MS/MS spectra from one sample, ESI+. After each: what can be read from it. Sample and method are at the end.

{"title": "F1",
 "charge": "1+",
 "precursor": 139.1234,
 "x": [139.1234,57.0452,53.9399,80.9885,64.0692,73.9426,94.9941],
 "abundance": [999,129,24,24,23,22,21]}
Composition C8H15N2+; not identified further. This scan alone may not settle the call. Eluted at 392 s.
Peak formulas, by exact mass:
m/z 139.1234 precursor
m/z 57.0452 C2H5N2+ (C6H10 lost)

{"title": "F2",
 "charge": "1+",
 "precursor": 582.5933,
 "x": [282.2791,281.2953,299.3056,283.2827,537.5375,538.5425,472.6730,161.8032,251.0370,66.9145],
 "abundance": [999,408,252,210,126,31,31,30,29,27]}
Likely N-[2-(hexadecanoylamino)ethyl]octadecanamide, CCCCCCCCCCCCCCCCCC(=O)NCCNC(=O)CCCCCCCCCCCCCCC or a close isomer (C36H72N2O2, [M+NH4]+). Eluted at 396 s.
Possible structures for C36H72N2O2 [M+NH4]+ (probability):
N-[2-(hexadecanoylamino)ethyl]octadecanamide, CCCCCCCCCCCCCCCCCC(=O)NCCNC(=O)CCCCCCCCCCCCCCC, p=71%
other, p=29%
Peak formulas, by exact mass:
m/z 537.5375 C34H69N2O2+ (C2H7N lost)
m/z 299.3056 C18H39N2O+
m/z 282.2791 C18H36NO+
m/z 281.2953 C18H37N2+

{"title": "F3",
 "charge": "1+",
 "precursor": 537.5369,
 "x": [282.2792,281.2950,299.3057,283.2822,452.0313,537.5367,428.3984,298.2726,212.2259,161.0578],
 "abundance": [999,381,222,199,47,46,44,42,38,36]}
Tentatively N-[2-(hexadecanoylamino)ethyl]hexadecanamide, CCCCCCCCCCCCCCCC(=O)NCCNC(=O)CCCCCCCCCCCCCCC or a related isomer (C34H68N2O2, [M+H]+). Class: Fatty Acyls. Eluted at 399 s.
Possible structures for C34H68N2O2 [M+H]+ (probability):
N-[2-(hexadecanoylamino)ethyl]hexadecanamide, CCCCCCCCCCCCCCCC(=O)NCCNC(=O)CCCCCCCCCCCCCCC, p=67%
other, p=33%
Peak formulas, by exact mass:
m/z 537.5367 precursor
m/z 299.3057 C18H39N2O+
m/z 282.2792 C18H36NO+
m/z 281.2950 C18H37N2+

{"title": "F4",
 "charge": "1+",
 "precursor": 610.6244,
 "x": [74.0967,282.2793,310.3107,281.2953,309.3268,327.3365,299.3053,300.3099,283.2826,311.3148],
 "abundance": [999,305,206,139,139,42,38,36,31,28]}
Candidate ion formulas, none certain: C38H80N3O2+ (score 0.57, explains 65%). If right, neutral C38H79N3O2, [M+H]+. Assuming C38H80N3O2+: fragment formulas: 327.3365 C20H43N2O+, 310.3107 C20H40NO+, 309.3268 C20H41N2+, 282.2793 C18H36NO+, 281.2953 C18H37N2+, 74.0967 C4H12N+. Eluted at 400 s.

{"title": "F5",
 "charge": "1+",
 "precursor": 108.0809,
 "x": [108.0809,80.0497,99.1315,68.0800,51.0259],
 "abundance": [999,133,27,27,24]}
Composition C7H10N+; not identified further. Eluted at 403 s.
Possible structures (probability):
1-ethylpyridin-1-ium, CC[n+]1ccccc1 as [M]+, p=30%
3-ethylpyridine, CCc1cccnc1 as [M+H]+, p=17%
other, p=53%
Peak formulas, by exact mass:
m/z 108.0809 precursor
m/z 80.0497 C5H6N+ (C2H4 lost)

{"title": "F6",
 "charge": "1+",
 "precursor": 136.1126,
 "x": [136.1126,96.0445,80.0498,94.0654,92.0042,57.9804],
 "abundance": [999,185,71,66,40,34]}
Best ion formula, uncertain: C9H14N+. Eluted at 404 s.

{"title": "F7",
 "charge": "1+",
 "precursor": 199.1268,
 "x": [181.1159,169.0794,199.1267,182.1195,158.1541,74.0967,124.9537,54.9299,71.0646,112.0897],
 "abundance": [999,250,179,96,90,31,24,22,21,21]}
Mass differences fit H2O to 181.1159. Eluted at 406 s.

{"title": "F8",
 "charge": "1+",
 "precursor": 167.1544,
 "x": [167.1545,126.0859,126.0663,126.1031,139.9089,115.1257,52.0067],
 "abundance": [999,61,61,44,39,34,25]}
Best ion formula, uncertain: C10H19N2+. Eluted at 407 s.

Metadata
Organism: Staphylococcus aureus
Instrument: Q Exactive
Preparation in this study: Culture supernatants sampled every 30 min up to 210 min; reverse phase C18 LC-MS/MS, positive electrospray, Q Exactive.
Material: culture supernatant
Medium: RPMI + 10% LB
Method: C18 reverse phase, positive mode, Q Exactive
Time: 060 min
Title: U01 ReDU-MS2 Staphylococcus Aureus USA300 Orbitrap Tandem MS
